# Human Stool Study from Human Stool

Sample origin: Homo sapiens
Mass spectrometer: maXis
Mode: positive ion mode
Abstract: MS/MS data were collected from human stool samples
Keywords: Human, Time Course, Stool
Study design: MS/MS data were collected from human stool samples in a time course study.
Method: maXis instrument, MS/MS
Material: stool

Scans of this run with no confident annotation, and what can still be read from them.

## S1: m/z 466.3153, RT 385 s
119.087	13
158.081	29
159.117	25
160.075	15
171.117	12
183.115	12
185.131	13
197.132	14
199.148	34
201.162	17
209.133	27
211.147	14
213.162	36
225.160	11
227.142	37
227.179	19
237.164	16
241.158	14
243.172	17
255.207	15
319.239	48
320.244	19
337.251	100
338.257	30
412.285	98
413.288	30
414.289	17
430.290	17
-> Composition C26H44NO6+; not identified further. A better scan would help confirm this.

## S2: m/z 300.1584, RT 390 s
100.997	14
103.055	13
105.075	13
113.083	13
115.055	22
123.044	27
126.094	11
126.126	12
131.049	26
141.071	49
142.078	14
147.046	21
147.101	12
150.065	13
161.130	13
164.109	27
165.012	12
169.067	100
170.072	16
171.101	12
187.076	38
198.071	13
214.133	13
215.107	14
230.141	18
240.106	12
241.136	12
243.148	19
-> Tentative composition C18H22NO3+. A better scan would help confirm this. Some main peaks are unassigned, so the spectrum may be mixed.

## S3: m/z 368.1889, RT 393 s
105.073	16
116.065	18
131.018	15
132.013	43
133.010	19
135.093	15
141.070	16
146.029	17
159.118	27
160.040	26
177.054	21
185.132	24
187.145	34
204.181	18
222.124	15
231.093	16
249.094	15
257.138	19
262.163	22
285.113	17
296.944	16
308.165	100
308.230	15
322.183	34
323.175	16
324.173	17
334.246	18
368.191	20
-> Composition C19H30NO4S+; not identified further. A better scan would help confirm this.

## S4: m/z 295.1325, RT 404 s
91.058	4
103.056	20
107.050	100	C7H7O+ (loss of C12H12O2)
108.053	19
115.056	7
119.087	6	C9H11+ (loss of C10H8O3)
121.065	93	C8H9O+ (loss of C11H10O2)
122.070	10
131.048	8
133.062	7
145.066	12
147.081	42	C10H11O+ (loss of C9H8O2)
149.060	42	C9H9O2+ (loss of C10H10O)
150.064	9
156.060	5
157.075	5
159.011	6
171.079	10
172.090	6
173.060	15	C11H9O2+ (loss of C8H10O)
187.077	8
188.081	10
199.081	4
208.039	4
224.128	4
226.207	5
248.076	5
277.128	4
-> Tentative composition C19H19O3+. A better scan would help confirm this. Confidence 0.86.

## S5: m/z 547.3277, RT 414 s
243.151	3
255.150	46	C16H19N2O+
256.152	7
271.143	5
422.243	100	C25H32N3O3+ (loss of C7H11NO)
423.247	26
424.250	6
547.328	23	C32H43N4O4+ (precursor)
-> C32H43N4O4+; most likely C32H42N4O4 as [M+H]+. No structure assigned. Confidence 0.79.

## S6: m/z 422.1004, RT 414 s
107.078	6
130.065	12	C9H8N+
166.087	23	C9H12NO2+
171.112	6
180.104	10
222.116	5
249.138	5
250.051	5
255.233	8
258.028	24	C11H11ClO5+•
260.032	6
277.139	6
280.116	9
281.121	6
286.026	100	C15H9ClNO3+ (loss of C5H12O4)
287.031	17
288.022	16
289.031	5
295.145	60
296.149	24
297.154	6
303.174	5
311.066	5
313.203	5
318.053	15	C16H13ClNO4+ (loss of C4H8O3)
320.053	9	C12H15ClNO7+ (loss of C8H6)
346.097	5
385.322	6
-> [M+H]+ of C20H20ClNO7, probably O-Des[2-aminoethyl]-O-carboxymethyl dehydroamlodipine, CCOC(=O)c1c(COCC(=O)O)nc(C)c(C(=O)OC)c1-c1ccccc1Cl. A better scan would help confirm this. Confidence 0.79.
Possible structures for C20H20ClNO7 [M+H]+ (probability): O-Des[2-aminoethyl]-O-carboxymethyl dehydroamlodipine, CCOC(=O)c1c(COCC(=O)O)nc(C)c(C(=O)OC)c1-c1ccccc1Cl: 79%; something else: 21%

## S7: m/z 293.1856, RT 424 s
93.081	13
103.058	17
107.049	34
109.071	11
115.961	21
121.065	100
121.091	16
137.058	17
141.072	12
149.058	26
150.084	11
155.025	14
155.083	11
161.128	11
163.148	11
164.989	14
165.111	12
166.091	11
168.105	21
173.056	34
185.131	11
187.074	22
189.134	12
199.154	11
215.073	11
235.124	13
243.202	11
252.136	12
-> C16H25N2O3+; most likely C16H24N2O3 as [M+H]+. No structure assigned. Some main peaks are unassigned, so the spectrum may be mixed.

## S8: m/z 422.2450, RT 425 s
104.059	5
108.084	8
109.102	5
119.084	4
122.099	5
130.065	100	C9H8N+
131.068	13
133.103	5
143.095	5
149.097	5	C10H13O+
150.092	11	C9H12NO+
168.102	39	C9H14NO2+
180.101	43	C10H14NO2+
182.045	6
189.161	4
211.141	4
229.060	4	C12H9N2O3+ (loss of C13H23N)
237.073	4
286.030	5
288.021	5
293.183	11
294.234	5
295.143	19	C18H19N2O2+ (loss of C7H13NO)
296.150	5
300.052	4
329.134	4
331.656	4
342.085	5
-> Tentative composition C25H32N3O3+. Confidence 0.59.

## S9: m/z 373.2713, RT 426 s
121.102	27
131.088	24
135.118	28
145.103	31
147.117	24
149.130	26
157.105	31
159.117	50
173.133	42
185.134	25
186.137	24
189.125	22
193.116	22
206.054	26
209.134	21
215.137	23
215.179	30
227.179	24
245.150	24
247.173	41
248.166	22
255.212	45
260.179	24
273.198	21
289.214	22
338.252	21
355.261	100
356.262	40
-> Losses from the precursor: H2O to 355.261. Low-mass fragments fit 173.133 C13H17+, 159.117 C12H15+, 147.117 C11H15+. Candidate ion formulas, none certain: C19H37N2O5+ (score 0.12, explains 47%). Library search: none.

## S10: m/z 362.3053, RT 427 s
91.056	17
92.057	7
137.061	3
159.129	3
214.057	3
255.077	4
260.057	3
270.242	100	C16H32NO2+ (loss of C7H8)
271.245	12
272.252	4
274.040	3
275.919	3
278.235	3
298.000	3
298.107	4
362.305	92
-> [M]+ of C23H40NO2; probably Benzyl-(1-ethoxycarbonyl-undecyl)-dimethyl-ammonium, CCCCCCCCCCC(C(=O)OCC)[N+](C)(C)Cc1ccccc1 or a near isomer. Confidence 0.76.
Possible structures for C23H40NO2 [M]+ (probability): Benzyl-(1-ethoxycarbonyl-undecyl)-dimethyl-ammonium, CCCCCCCCCCC(C(=O)OCC)[N+](C)(C)Cc1ccccc1: 47%; something else: 53%

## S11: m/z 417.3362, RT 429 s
91.055	12	C7H7+
105.071	10
107.050	8	C7H7O+
119.087	7	C9H11+
121.103	10
131.087	9
133.102	9	C10H13+
135.117	10	C10H15+
145.101	9	C11H13+
147.116	17	C11H15+
148.118	9
149.134	12
159.116	13	C12H15+
161.133	74	C12H17+
162.133	14
173.131	13
187.145	10
213.157	9
255.210	54
256.216	16
269.188	7
273.221	100	C19H29O+ (loss of C8H16O2)
274.224	17
276.074	9
295.148	16
331.212	7
399.330	8
417.336	13	C27H45O3+ (precursor)
-> [M+H]+ of C27H44O3; a weak lead is Tigogenin, CC1CCC2(OC1)OC1CC3C4CCC5CC(O)CCC5(C)C4CCC3(C)C1C2C or something close to it. A better scan would help confirm this. Confidence 0.65.
Possible structures for C27H44O3 [M+H]+ (probability): Tigogenin, CC1CCC2(OC1)OC1CC3C4CCC5CC(O)CCC5(C)C4CCC3(C)C1C2C: 29%; CC1CCC2(OC1)OC1CC3C4CCC5CCC(O)CC5(C)C4CCC3(C)C1C2C: 13%; CC1CCC2(OC1)OC1CC3C4CCC5CCCCC5(C)C4CC(O)C3(C)C1C2C: 9%; CC1COC2(CC3C(CC4C5CCC6CC(O)CCC6(C)C5CCC34C)O2)C(C)C1: 3%; CC1CCC2(OC1)OC1CC3C4CCC5C(O)CCCC5(C)C4CCC3(C)C1C2C: 3%; something else: 43%

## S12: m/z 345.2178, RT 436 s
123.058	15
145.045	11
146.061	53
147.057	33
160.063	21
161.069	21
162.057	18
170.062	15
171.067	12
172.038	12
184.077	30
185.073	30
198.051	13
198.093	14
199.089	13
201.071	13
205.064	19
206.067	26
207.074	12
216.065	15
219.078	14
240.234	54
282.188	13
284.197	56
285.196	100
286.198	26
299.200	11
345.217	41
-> Tentative composition C20H29N2O3+. A better scan would help confirm this. Some main peaks are unassigned, so the spectrum may be mixed.

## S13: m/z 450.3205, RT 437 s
109.101	15	C8H13+
121.100	12
133.098	18
135.118	26
145.103	15
147.117	25	C11H15+
149.132	17	C11H17+
158.081	29	C7H12NO3+
159.117	15	C12H15+
161.131	25
163.111	14
175.149	24	C13H19+
177.127	24	C12H17O+
191.143	14	C13H19O+
199.147	16
201.163	39
213.163	32	C16H21+
215.180	30	C16H23+
225.165	20	C17H21+
238.143	14	C13H20NO3+
254.202	13	C19H26+•
318.204	16
321.258	48	C24H33+ (loss of C2H11NO5)
339.268	66	C24H35O+ (loss of C2H9NO4)
340.270	23
399.323	14
414.299	100	C26H40NO3+ (loss of 2 H2O)
415.304	28
-> [M+H]+ of C26H43NO5, probably Glycoursodeoxycholic acid, CC(CCC(=O)NCC(=O)O)C1CCC2C3C(O)CC4CC(O)CCC4(C)C3CCC12C. Likely class: Steroids and steroid derivatives. Confidence 0.80.
Possible structures for C26H43NO5 [M+H]+ (probability): Glycoursodeoxycholic acid, CC(CCC(=O)NCC(=O)O)C1CCC2C3C(O)CC4CC(O)CCC4(C)C3CCC12C: 80%; glycodeoxycholic acid, CC(CCC(=O)NCC(=O)O)C1CCC2C3CCC4CC(O)CCC4(C)C3CC(O)C12C: 3%; something else: 17%

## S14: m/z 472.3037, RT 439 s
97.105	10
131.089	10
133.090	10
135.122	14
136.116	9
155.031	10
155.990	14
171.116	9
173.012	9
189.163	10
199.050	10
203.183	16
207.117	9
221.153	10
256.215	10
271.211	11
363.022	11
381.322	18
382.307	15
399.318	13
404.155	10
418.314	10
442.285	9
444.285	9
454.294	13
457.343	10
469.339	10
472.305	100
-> Composition C26H43NNaO5+; not identified further. Another ion of the same compound would help confirm this.

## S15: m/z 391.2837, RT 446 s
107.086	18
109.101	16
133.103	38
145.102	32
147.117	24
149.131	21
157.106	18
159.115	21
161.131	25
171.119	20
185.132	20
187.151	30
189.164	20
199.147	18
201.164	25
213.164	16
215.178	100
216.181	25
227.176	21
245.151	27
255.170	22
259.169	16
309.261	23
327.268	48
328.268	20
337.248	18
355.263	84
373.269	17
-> Composition C24H39O4+; not identified further.

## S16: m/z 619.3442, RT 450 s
125.070	7	C4H10N2NaO+
148.073	14	C7H11NNaO+
156.888	5
180.103	5	C10H14NO2+
202.082	50	C7H12N3O4+
204.090	5
311.178	4
313.153	5	C16H22N2NaO3+
314.153	5	C20H21NNaO+
315.167	100
316.169	14
317.176	6
327.168	27
328.161	7
329.172	5
350.956	5
368.661	5
375.108	4	C18H16N4NaO4+
393.972	5
396.146	4	C22H22NO6+
455.985	9
475.990	5
477.992	6
522.816	4
540.004	13
558.011	9
608.200	4
619.343	18	C33H48N4NaO6+ (precursor)
-> Tentatively Stercobilinogen, CCC1C(=O)NC(Cc2[nH]c(Cc3[nH]c(CC4NC(=O)C(C)C4CC)c(C)c3CCC(=O)O)c(CCC(=O)O)c2C)C1C (C33H48N4O6, [M+Na]+). Confidence 0.67.
Possible structures for C33H48N4O6 [M+Na]+ (probability): Stercobilinogen, CCC1C(=O)NC(Cc2[nH]c(Cc3[nH]c(CC4NC(=O)C(C)C4CC)c(C)c3CCC(=O)O)c(CCC(=O)O)c2C)C1C: 67%; something else: 33%

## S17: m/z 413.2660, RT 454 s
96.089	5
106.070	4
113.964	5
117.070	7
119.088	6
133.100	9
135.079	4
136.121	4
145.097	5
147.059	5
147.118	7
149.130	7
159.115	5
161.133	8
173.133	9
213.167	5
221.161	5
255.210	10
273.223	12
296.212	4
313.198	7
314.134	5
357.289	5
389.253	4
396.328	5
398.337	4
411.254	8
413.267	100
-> C24H38NaO4+; most likely C24H38O4 as [M+Na]+. No structure assigned.

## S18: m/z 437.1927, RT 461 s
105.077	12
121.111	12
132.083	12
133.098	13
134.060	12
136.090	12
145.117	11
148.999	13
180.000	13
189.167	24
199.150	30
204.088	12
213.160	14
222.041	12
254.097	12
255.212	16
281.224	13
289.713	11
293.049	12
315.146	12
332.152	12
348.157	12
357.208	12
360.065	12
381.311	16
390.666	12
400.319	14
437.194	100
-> Tentative composition C24H30NaO6+. A better scan would help confirm this. Some main peaks are unassigned, so the spectrum may be mixed.

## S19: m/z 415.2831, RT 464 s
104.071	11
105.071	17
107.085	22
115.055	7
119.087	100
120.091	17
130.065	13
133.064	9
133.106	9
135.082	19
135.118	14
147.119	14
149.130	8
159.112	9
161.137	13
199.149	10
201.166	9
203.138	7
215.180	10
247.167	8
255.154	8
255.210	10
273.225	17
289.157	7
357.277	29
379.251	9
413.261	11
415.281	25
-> Tentative composition C24H40NaO4+.
